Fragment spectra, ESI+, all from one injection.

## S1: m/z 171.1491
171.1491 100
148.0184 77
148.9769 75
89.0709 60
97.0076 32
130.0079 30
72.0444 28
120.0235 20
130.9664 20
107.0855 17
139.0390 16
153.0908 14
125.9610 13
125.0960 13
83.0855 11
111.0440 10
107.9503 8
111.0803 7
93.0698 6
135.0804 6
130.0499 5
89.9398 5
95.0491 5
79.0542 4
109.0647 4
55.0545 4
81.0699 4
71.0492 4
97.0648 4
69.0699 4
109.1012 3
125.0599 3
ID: Tentative composition C9H19N2O+. This scan alone may not settle the call. Some main peaks are unassigned, so the spectrum may be mixed. tR 1.8 min.

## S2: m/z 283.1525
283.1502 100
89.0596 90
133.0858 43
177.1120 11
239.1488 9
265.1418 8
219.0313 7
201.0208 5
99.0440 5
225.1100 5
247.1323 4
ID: Small ions: 133.0858 C6H13O3+, 99.0440 C5H7O2+, 89.0596 C4H9O2+. Commonly read as 133.0858 (polyethylene glycol unit), 89.0596 (polyethylene glycol unit), though other structures fit. Formula candidates: C13H24NaO5+ (75% of fragment height). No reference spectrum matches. tR 1.8 min.

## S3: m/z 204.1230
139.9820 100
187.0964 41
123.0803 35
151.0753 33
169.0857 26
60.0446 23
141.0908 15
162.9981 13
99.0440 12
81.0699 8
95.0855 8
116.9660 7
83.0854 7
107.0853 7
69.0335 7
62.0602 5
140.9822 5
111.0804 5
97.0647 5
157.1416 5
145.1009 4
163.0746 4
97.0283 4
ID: Precursor loses NH3 to 187.0964, H2O + NH3 to 169.0857. Composition C9H18NO4+; not identified further. tR 1.8 min.

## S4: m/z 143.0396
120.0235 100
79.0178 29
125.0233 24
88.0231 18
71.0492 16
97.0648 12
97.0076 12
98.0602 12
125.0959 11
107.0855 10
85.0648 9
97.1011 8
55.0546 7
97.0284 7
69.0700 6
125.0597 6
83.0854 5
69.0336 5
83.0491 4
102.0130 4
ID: Small ions: 98.0602 C5H8NO+, 97.0648 C6H9O+, 71.0492 C4H7O+. No formula scored well. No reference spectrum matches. tR 1.8 min.

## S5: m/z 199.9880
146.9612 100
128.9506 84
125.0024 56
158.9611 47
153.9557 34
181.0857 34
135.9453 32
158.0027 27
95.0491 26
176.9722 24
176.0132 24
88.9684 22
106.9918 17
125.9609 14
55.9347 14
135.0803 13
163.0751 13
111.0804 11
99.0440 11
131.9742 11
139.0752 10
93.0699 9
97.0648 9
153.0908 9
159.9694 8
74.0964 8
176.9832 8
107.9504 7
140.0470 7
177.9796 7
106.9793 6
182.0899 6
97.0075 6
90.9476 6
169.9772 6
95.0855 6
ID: Reads as iron adduct ion (FeC5H8N2O3+). tR 1.8 min.

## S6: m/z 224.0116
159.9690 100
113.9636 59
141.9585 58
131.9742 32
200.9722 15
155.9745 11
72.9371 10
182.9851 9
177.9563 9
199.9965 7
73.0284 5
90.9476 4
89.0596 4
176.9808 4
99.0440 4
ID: Reads as iron adduct ion (FeC7H10N3O2+). tR 1.8 min.

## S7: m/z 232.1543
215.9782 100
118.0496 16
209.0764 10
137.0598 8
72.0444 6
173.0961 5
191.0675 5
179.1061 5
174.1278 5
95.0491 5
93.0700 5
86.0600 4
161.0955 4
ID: Composition C11H22NO4+; not identified further. This scan alone may not settle the call. Some main peaks are unassigned, so the spectrum may be mixed. tR 1.8 min.

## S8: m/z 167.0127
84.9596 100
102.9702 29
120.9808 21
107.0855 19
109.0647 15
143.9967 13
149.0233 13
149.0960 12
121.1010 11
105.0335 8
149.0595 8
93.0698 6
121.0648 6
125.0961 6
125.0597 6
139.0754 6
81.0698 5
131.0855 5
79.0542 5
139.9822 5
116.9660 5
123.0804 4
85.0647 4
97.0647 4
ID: Likely inorganic or metal-containing ion. This scan alone may not settle the call. tR 1.8 min.

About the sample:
Source given for the study: built environment
Acquired on: Q Exactive
Surface location: floor_addIfOfficeOrLab
Material: metal surface swab
Setting: teaching building
Extract: 50% ethanol
Method: C18 positive ESI Q Exactive Plus
Data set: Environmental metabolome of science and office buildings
